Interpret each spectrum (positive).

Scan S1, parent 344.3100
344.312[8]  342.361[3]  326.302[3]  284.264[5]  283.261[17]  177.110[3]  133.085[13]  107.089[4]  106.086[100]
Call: Fragments with one fitting formula: 133.085 C6H13O3+, 106.086 C4H12NO2+. Observed at 19.1 min.

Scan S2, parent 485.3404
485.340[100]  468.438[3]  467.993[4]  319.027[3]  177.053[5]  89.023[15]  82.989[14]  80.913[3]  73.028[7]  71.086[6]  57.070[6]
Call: Ion C25H50NaO7+, likely [M+Na]+ of C25H50O7; structure open. Another ion of the same compound would help confirm this. (p = 0.88). Observed at 19.2 min.
Peaks:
57.070 C4H9+
71.086 C5H11+
73.028 C3H5O2+
89.023 C3H5O3+
485.340 C25H50NaO7+ precursor

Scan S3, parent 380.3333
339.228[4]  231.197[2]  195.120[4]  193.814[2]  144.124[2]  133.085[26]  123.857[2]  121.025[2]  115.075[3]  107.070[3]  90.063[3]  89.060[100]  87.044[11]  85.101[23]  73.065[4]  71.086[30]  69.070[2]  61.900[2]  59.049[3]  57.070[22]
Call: [M+NH4]+ of C20H42O5; probably 3,6,9,12-Tetraoxatetracosan-1-ol, CCCCCCCCCCCCOCCOCCOCCOCCO or a near isomer. Likely class: Organooxygen compounds. (p = 0.79). Observed at 19.2 min.
Peaks:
57.070 C4H9+
71.086 C5H11+
85.101 C6H13+
87.044 C4H7O2+
Possible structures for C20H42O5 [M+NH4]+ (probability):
3,6,9,12-Tetraoxatetracosan-1-ol, CCCCCCCCCCCCOCCOCCOCCOCCO, p=0.79
2-[2-[2-[2-(5-methylundecoxy)ethoxy]ethoxy]ethoxy]ethanol, CCCCCCC(C)CCCCOCCOCCOCCOCCO, p=0.05
not listed, p=0.16

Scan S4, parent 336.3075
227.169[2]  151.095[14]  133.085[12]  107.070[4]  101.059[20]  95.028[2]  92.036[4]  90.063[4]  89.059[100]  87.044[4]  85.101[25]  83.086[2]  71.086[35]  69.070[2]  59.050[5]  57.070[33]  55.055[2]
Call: [M+NH4]+ of C18H38O4; probably Triethylene Glycol Monododecyl Ether, CCCCCCCCCCCCOCCOCCOCCO or a near isomer. Likely class: Organooxygen compounds. (p = 0.75). Observed at 19.2 min.
Peaks:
57.070 C4H9+
59.050 C3H7O+
71.086 C5H11+
85.101 C6H13+
101.059 C5H9O2+
107.070 C4H11O3+
151.095 C6H15O4+ loss of C12H27N
Possible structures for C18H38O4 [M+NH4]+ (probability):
Triethylene Glycol Monododecyl Ether, CCCCCCCCCCCCOCCOCCOCCO, p=0.75
not listed, p=0.25

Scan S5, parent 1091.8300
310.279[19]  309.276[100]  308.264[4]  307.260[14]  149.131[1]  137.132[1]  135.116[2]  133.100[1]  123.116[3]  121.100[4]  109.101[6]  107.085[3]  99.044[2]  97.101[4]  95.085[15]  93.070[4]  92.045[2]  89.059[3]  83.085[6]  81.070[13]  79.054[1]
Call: Fragments with one fitting formula: 109.101 C8H13+, 95.085 C7H11+, 83.085 C6H11+, 81.070 C6H9+. Observed at 19.3 min.

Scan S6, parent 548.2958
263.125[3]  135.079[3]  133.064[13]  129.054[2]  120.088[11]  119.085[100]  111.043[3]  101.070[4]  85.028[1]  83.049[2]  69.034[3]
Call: Candidate ion formulas, none certain: C25H46N3O8S+ 0.09. Fragments with one fitting formula: 119.085 C9H11+. Observed at 19.3 min.

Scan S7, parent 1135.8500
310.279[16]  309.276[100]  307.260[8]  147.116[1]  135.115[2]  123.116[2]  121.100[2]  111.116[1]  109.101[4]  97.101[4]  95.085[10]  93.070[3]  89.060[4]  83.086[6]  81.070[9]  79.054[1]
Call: Fragments with one fitting formula: 95.085 C7H11+, 83.086 C6H11+, 81.070 C6H9+. Observed at 19.4 min.

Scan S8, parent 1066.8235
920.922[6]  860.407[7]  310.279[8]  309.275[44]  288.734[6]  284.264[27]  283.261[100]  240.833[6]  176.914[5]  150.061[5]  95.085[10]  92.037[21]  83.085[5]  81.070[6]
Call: Fragments with one fitting formula: 95.085 C7H11+, 81.070 C6H9+. Observed at 19.4 min.

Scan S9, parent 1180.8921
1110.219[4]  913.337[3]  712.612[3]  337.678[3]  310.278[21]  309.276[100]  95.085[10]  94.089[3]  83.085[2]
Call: Tentative composition C64H126NO17+. (p = 0.57). Observed at 19.5 min.
Peaks:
95.085 C7H11+
309.276 C20H37O2+
Possible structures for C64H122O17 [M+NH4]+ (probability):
CCCCCCCCC=CCCCCCCCC(=O)OCCOCCOCCOCCOCCOCCOCCOCCOCCOCCOCCOCCOCCOCCOC(=O)CCCCCCCC=CCCCCCCCC (in silico), p=0.17
not listed, p=0.83

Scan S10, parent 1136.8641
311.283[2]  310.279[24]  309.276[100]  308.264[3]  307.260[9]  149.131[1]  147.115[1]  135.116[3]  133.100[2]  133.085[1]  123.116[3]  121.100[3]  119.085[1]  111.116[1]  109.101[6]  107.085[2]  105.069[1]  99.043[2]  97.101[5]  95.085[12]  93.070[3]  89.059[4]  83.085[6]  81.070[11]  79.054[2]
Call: Fragments with one fitting formula: 109.101 C8H13+, 95.085 C7H11+, 83.085 C6H11+, 81.070 C6H9+. Observed at 19.8 min.

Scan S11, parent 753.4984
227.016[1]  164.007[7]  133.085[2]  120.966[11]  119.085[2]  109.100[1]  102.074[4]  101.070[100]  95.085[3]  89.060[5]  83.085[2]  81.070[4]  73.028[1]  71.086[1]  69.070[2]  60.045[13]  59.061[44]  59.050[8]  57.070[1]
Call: Fragments with one fitting formula: 101.070 C4H9N2O+, 89.060 C4H9O2+, 60.045 C2H6NO+, 59.061 C2H7N2+. Observed at 19.8 min.

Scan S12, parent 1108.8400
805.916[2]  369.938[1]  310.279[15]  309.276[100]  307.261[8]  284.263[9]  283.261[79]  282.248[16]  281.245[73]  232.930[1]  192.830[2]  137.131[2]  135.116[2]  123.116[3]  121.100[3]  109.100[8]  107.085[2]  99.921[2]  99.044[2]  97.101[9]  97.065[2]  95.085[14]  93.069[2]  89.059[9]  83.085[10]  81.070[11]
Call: Fragments with one fitting formula: 109.100 C8H13+, 97.101 C7H13+, 95.085 C7H11+, 89.059 C4H9O2+, 83.085 C6H11+, 81.070 C6H9+. Observed at 19.8 min.

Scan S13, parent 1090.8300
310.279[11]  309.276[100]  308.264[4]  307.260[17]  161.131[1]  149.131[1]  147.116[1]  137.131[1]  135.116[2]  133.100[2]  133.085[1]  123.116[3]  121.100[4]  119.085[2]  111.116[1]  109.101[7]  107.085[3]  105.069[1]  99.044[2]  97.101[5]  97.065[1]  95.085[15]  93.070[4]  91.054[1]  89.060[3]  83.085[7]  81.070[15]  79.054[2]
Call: Tentative composition C60H116NO15+. (p = 0.61). Observed at 19.9 min.
Peaks:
81.070 C6H9+
83.085 C6H11+
95.085 C7H11+
97.101 C7H13+
109.101 C8H13+
307.260 C20H35O2+
309.276 C20H37O2+
Possible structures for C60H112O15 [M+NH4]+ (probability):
CCCCCC=CCC=CCCCCCCCC(=O)OCCOCCOCCOCCOCCOCCOCCOCCOCCOCCOCCOCCOC(=O)CCCCCCCC=CCCCCCCCC (in silico), p=0.12
not listed, p=0.88

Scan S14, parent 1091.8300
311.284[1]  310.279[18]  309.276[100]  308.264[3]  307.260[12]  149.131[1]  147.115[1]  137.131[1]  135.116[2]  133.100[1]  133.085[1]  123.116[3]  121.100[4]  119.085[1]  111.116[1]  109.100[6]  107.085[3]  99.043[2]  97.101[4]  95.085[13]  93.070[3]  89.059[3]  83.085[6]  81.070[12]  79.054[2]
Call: Fragments with one fitting formula: 109.100 C8H13+, 95.085 C7H11+, 83.085 C6H11+, 81.070 C6H9+. Observed at 19.9 min.

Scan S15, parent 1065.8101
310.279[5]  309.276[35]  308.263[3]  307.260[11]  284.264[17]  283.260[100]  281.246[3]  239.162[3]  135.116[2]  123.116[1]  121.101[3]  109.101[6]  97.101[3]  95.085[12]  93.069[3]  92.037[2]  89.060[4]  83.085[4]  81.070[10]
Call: Fragments with one fitting formula: 109.101 C8H13+, 95.085 C7H11+, 81.070 C6H9+. Observed at 19.9 min.

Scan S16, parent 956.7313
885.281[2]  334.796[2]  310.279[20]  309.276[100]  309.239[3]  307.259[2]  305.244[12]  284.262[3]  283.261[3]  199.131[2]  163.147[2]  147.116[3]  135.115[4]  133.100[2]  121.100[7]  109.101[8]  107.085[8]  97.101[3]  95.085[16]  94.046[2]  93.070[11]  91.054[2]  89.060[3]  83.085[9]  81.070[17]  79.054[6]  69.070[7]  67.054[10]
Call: Fragments with one fitting formula: 121.100 C9H13+, 109.101 C8H13+, 107.085 C8H11+, 95.085 C7H11+, 93.070 C7H9+, 83.085 C6H11+, 81.070 C6H9+, 79.054 C6H7+, 69.070 C5H9+, 67.054 C5H7+. Observed at 19.9 min.

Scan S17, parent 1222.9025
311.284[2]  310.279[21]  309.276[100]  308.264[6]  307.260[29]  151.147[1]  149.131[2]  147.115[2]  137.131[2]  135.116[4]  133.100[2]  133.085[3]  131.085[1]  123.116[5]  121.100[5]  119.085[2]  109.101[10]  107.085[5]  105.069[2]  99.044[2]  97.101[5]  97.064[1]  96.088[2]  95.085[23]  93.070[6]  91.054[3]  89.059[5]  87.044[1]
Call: Ion C66H128NO18+, likely [2M+NH4]+ of C33H62O9; structure open. Another ion of the same compound would help confirm this. (p = 0.88). Observed at 19.9 min.
Peaks:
93.070 C7H9+
95.085 C7H11+
97.101 C7H13+
107.085 C8H11+
109.101 C8H13+
121.100 C9H13+
123.116 C9H15+
307.260 C20H35O2+
309.276 C20H37O2+

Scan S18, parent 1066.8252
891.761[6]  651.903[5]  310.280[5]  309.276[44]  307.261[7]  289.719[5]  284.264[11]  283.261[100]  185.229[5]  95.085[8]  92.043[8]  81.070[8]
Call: Ion C58H116NO15+, likely [M+NH4]+ of C58H112O15; structure open. (p = 0.72). Observed at 19.9 min.
Peaks:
81.070 C6H9+
95.085 C7H11+
283.261 C18H35O2+
307.261 C20H35O2+
309.276 C20H37O2+
891.761 C55H103O8+ loss of C3H13NO7
Possible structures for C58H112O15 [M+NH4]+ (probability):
CCCCCCCCC=CCCCCCCCC(=O)OCCOCCOCCOCCOCCOCCOCCOCCOCCOCCOCCOCCOC(=O)CCCCCCCCCCCCCCC (in silico), p=0.18
not listed, p=0.82

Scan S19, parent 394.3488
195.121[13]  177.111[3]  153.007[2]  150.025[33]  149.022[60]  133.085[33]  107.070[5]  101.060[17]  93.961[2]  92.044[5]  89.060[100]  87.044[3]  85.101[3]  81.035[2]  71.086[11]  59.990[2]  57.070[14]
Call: Ion C21H48NO5+, likely [M+NH4]+ of C21H44O5; structure open. Likely class: Organooxygen compounds. (p = 0.89). Observed at 19.9 min.
Peaks:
57.070 C4H9+
71.086 C5H11+
101.060 C5H9O2+
107.070 C4H11O3+
195.121 C8H19O5+ loss of C13H29N
Possible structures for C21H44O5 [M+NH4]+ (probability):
2-[2-[2-(2-tridecoxyethoxy)ethoxy]ethoxy]ethanol, CCCCCCCCCCCCCOCCOCCOCCOCCO, p=0.49
2-[2-[2-[2-(11-methyldodecoxy)ethoxy]ethoxy]ethoxy]ethanol, CC(C)CCCCCCCCCCOCCOCCOCCOCCO, p=0.04
not listed, p=0.47

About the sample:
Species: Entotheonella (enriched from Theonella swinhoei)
Mass spectrometer: Q Exactive
Preparation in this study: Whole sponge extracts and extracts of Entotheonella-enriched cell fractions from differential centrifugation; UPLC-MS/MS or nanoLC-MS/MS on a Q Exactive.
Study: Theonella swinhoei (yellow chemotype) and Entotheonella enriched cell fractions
